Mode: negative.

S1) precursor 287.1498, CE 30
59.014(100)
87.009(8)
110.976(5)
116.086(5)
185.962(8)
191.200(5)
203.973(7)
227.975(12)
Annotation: Tentative composition C14H23O6-. May be an in-source fragment. Confidence 0.57. The spectrum may be mixed. Retention 5.1 min.
Peaks: 87.009: C3H3O3-; 59.014: C2H3O2-

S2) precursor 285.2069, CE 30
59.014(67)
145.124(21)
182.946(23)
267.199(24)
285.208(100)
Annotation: Likely formula C16H30O4 ([M-H]-, ion C16H29O4-). Confidence 0.80. The spectrum may be mixed. Retention 5.1 min.
Peaks: 285.208: precursor; 145.124: C8H17O2- (C8H12O2 lost); 59.014: C2H3O2-

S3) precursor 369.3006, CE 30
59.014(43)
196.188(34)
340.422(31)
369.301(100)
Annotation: Ion formula C22H41O4-; adduct and structure open. The spectrum may be mixed. Retention 5.1 min.

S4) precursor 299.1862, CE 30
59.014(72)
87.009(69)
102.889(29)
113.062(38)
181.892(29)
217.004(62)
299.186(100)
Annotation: Tentative composition C16H27O5-. Confidence 0.54. The spectrum may be mixed. Retention 5.1 min.
Peaks: 299.186: precursor; 113.062: C6H9O2- (C10H18O3 lost); 87.009: C3H3O3-; 59.014: C2H3O2-

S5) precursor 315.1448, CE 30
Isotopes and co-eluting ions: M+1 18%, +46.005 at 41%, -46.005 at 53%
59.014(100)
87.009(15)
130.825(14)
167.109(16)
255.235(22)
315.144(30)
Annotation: Tentative composition C15H23O7-. This scan alone may not settle the call. Confidence 0.84. Retention 5.1 min.
Peaks: 315.144: precursor; 87.009: C3H3O3-; 59.014: C2H3O2-

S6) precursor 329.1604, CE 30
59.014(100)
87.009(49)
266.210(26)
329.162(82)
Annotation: Tentative composition C16H25O7-. Confidence 0.78. The spectrum may be mixed. Retention 5.1 min.
Peaks: 329.162: precursor; 87.009: C3H3O3-; 59.014: C2H3O2-

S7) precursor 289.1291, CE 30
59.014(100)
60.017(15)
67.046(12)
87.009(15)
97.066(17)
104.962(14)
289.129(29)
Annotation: Tentative composition C13H21O7-. Confidence 0.77. The spectrum may be mixed. Retention 5.1 min.
Peaks: 289.129: precursor; 97.066: C6H9O- (C7H12O6 lost); 87.009: C3H3O3-; 59.014: C2H3O2-

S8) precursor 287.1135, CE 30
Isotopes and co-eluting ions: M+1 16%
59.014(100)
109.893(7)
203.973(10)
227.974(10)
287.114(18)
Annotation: Tentative composition C13H19O7-. Confidence 0.56. Retention 5.1 min.
Peaks: 287.114: precursor; 59.014: C2H3O2-

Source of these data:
Species: Caenorhabditis elegans
MS platform: Thermo Orbitrap ID-X Tribrid
Study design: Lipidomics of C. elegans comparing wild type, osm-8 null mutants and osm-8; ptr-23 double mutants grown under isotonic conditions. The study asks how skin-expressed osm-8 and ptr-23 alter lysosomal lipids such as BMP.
This injection: genotype: wild type; material: whole worms (day 1 adults); method: negative mode lipidomics, C18; time: day 1 adult; medium: NGM plates with OP50, 51 mM NaCl
Title: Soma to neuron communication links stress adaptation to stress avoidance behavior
